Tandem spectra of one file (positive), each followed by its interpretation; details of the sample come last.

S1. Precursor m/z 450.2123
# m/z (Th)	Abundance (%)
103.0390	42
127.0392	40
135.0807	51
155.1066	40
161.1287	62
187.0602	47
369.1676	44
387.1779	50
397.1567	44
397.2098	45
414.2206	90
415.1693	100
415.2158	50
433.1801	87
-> Best ion formula, uncertain: C23H32NO8+. Another ion of the same compound would help confirm this. Estimated probability 0.79. tR 422 s.
Peaks:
  103.0390: C4H7O3+
  127.0392: C6H7O3+
  135.0807: C9H11O+
  155.1066: C9H15O2+
  187.0602: C8H11O5+
  397.2098: C20H31NO7+•

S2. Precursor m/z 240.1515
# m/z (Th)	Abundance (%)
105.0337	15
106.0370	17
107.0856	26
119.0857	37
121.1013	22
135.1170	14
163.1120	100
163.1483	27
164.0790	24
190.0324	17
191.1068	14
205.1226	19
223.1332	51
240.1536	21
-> Low-mass fragments fit 163.1483 C12H19+, 135.1170 C10H15+, 121.1013 C9H13+, 119.0857 C9H11+, 107.0856 C8H11+. tR 424 s.

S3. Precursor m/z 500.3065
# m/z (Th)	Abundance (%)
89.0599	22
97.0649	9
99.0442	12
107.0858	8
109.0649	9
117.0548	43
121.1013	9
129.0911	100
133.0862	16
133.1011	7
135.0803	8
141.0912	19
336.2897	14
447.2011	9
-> Likely formula C22H42O11 ([M+NH4]+, ion C22H46NO11+). Likely class: Carboxylic acids and derivatives. This scan alone may not settle the call. Estimated probability 0.91. tR 426 s.
Peaks:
  89.0599: C4H9O2+
  97.0649: C6H9O+
  99.0442: C5H7O2+
  107.0858: C8H11+
  109.0649: C7H9O+
  117.0548: C5H9O3+
  121.1013: C9H13+
  129.0911: C7H13O2+
  133.0862: C6H13O3+
  133.1011: C10H13+
  135.0803: C9H11O+
  141.0912: C8H13O2+
  336.2897: C21H38NO2+

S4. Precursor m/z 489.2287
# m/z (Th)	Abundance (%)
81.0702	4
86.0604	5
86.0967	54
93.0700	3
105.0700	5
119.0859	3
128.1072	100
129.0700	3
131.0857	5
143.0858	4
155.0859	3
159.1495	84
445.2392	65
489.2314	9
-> Neutral losses: CO2 to 445.2392. Low-mass fragments fit 159.1495 C8H19N2O+, 128.1072 C7H14NO+, 86.0967 C5H12N+. Commonly read as 86.0967 (leucine or isoleucine immonium), though other structures fit. Candidate ion formulas, none certain: C31H29N4O2+ (score 0.29, explains 97%). tR 425 s.

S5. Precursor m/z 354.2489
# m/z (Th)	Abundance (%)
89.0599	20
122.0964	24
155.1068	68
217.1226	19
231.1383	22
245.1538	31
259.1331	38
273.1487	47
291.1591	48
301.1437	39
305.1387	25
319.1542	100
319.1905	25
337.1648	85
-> The ion is C16H36NO7+. Much of the strong signal is not assigned to this ion. tR 425 s.

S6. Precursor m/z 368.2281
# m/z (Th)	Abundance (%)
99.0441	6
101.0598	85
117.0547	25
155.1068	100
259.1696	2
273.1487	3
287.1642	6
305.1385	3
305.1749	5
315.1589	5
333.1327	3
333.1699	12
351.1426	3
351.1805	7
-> Likely formula C16H30O8 ([M+NH4]+, ion C16H34NO8+). Estimated probability 0.88. tR 420 s.
Peaks:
  99.0441: C5H7O2+
  101.0598: C5H9O2+
  117.0547: C5H9O3+
  155.1068: C9H15O2+

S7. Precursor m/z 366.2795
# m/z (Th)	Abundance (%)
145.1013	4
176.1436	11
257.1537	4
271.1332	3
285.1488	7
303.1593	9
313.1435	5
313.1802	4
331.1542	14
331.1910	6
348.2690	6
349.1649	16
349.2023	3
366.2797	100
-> Neutral losses: H2O to 348.2690. Low-mass fragments fit 145.1013 C11H13+. tR 425 s.

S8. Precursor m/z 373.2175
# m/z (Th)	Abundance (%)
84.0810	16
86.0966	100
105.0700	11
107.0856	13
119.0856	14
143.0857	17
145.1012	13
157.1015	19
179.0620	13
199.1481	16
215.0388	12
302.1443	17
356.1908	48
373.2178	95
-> Neutral losses: NH3 to 356.1908. Low-mass fragments fit 157.1015 C12H13+, 145.1012 C11H13+, 143.0857 C11H11+, 119.0856 C9H11+, 107.0856 C8H11+, 105.0700 C8H9+, 86.0966 C5H12N+, 84.0810 C5H10N+. Commonly read as 86.0966 (leucine or isoleucine immonium), 84.0810 (lysine or pipecolate immonium), though other structures fit. tR 429 s.

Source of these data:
Source given for the study: Ocean Environmental Samples
MS platform: Q Exactive
Study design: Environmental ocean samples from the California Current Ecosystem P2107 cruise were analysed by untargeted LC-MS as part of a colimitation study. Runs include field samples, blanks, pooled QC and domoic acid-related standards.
Sample: method: Q Exactive
Data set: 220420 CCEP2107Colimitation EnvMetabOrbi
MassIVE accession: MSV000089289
